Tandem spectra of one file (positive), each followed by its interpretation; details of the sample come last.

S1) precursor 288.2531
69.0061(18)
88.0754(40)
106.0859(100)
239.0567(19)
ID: [M+H]+ of C16H33NO3; a weak lead is Lauryl diethanolamide, CCCCCCCCCCCC(=O)N(CCO)CCO or something close to it. Confidence 0.64. The spectrum may be mixed. Retention time: 29.7 min. Collision energy 30.
Candidates for C16H33NO3 [M+H]+, with the chance of each: Lauryl diethanolamide, CCCCCCCCCCCC(=O)N(CCO)CCO (32%) | other (68%)
Peak assignments: 106.0859 C4H12NO2+ | 88.0754 C4H10NO+

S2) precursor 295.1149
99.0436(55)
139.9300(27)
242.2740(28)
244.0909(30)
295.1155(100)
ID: C13H20NaO6+; most likely C13H20O6 as [M+Na]+. No structure assigned. This ion alone may not settle the call. Confidence 0.79. The spectrum may be mixed. Retention time: 29.7 min. Collision energy 30.
Peak assignments: 295.1155 precursor | 99.0436 C5H7O2+

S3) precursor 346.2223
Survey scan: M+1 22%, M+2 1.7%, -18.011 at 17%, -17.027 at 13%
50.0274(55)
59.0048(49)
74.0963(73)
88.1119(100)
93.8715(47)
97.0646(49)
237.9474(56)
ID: Tentative composition C17H32NO6+. A better scan would help confirm this. Confidence 0.88. Retention time: 29.7 min. Collision energy 30.
Peak assignments: 97.0646 C6H9O+ | 88.1119 C5H14N+ | 74.0963 C4H12N+

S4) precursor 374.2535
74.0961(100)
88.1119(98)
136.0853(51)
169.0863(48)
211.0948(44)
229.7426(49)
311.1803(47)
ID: Tentative composition C19H36NO6+. A better scan would help confirm this. Confidence 0.88. The spectrum may be mixed. Retention time: 29.7 min. Collision energy 30.
Peak assignments: 169.0863 C9H13O3+ | 88.1119 C5H14N+ | 74.0961 C4H12N+

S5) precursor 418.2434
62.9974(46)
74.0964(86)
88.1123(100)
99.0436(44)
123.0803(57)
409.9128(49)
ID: Tentative composition C20H36NO8+. A better scan would help confirm this. Confidence 0.83. The spectrum may be mixed. Retention time: 29.7 min. Collision energy 30.
Peak assignments: 123.0803 C8H11O+ | 99.0436 C5H7O2+ | 88.1123 C5H14N+ | 74.0964 C4H12N+

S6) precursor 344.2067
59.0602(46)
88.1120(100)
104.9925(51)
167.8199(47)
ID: Tentative composition C17H30NO6+. A better scan would help confirm this. Some main peaks are unassigned, so the spectrum may be mixed. The spectrum may be mixed. Retention time: 29.7 min. Collision energy 30.

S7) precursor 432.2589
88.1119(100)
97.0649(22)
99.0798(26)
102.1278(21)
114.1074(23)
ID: Tentative composition C21H38NO8+. A better scan would help confirm this. Confidence 0.77. The spectrum may be mixed. Retention time: 29.7 min. Collision energy 30.
Peak assignments: 102.1278 C6H16N+ | 99.0798 C6H11O+ | 97.0649 C6H9O+ | 88.1119 C5H14N+

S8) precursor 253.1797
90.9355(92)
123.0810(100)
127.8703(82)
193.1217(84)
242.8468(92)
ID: Tentative composition C15H25O3+. The spectrum may be mixed. Retention time: 29.7 min. Collision energy 30.

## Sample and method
Sample origin: Caenorhabditis elegans
Acquired on: Thermo Orbitrap ID-X Tribrid
Genotype: osm-8(dr170) mutant
Time: day 1 adult
Material: whole worms (day 1 adults)
Medium: NGM plates with OP50, 51 mM NaCl
Method: positive mode lipidomics, C18
Run details: sample source: C.Elegans tissue
Title: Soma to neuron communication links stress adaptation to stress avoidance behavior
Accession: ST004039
